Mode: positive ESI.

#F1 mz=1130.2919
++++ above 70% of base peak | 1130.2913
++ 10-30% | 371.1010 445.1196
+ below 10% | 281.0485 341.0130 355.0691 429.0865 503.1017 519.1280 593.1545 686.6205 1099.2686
Reads as siloxane background ion. Estimated probability 0.95. It comes off at 9.0 min.

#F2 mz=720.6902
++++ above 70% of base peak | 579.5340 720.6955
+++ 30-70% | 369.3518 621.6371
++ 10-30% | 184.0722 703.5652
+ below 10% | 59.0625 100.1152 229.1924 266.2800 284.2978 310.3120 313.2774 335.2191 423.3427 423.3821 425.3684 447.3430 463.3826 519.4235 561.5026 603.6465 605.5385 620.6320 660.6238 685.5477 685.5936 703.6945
Ranked ion formulas (unconfirmed): C46H90NO4+, score 0.39. It comes off at 8.8 min.

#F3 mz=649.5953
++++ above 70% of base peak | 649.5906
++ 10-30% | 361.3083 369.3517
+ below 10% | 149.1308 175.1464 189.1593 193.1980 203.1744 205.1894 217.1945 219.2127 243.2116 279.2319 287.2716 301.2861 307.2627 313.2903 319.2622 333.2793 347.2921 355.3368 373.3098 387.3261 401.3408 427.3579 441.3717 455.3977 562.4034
Tentatively the lipid CE 18:2 (C45H76O2, [M+H]+). Estimated probability 0.56. It comes off at 10.7 min.
Assigned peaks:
  217.1945: C16H25+
  243.2116: C18H27+
  279.2319: C18H31O2+
  287.2716: C21H35+
  307.2627: C20H35O2+
  313.2903: C23H37+
  319.2622: C21H35O2+
  333.2793: C22H37O2+
  347.2921: C23H39O2+
  355.3368: C26H43+
  361.3083: C24H41O2+
  369.3517: C27H45+
  373.3098: C25H41O2+
  387.3261: C26H43O2+
  401.3408: C27H45O2+
  427.3579: C29H47O2+
  441.3717: C30H49O2+
  649.5906: C45H77O2+ precursor

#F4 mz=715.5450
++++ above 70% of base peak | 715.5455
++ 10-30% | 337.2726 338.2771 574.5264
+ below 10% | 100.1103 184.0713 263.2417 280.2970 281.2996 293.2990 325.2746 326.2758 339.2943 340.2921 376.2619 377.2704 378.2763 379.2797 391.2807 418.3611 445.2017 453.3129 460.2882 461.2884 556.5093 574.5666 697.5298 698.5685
Best ion formula, uncertain: C40H77NO7P+. What was isolated is the M+1 isotope of that ion. Estimated probability 0.54. It comes off at 6.9 min.

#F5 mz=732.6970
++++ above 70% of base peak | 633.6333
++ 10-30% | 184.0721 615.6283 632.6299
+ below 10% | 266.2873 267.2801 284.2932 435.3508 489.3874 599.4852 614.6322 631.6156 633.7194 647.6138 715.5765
Ranked ion formulas (unconfirmed): C46H90N3O3+, score 0.43. It comes off at 8.6 min.

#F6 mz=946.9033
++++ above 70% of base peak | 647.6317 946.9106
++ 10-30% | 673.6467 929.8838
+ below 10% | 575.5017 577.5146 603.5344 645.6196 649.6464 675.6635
Best ion formula, uncertain: C61H118NO5+. It comes off at 11.7 min.

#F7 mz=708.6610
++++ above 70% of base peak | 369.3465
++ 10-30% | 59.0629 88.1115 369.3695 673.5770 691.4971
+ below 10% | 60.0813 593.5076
Best ion formula, uncertain: C48H86NO2+. A better scan would help confirm this. It comes off at 10.7 min.

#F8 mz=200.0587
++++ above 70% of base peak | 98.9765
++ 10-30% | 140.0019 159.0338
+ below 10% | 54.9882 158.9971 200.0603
Likely calcium adduct ion: CaC7H14NO3+. Estimated probability 0.58. It comes off at 9.6 min.

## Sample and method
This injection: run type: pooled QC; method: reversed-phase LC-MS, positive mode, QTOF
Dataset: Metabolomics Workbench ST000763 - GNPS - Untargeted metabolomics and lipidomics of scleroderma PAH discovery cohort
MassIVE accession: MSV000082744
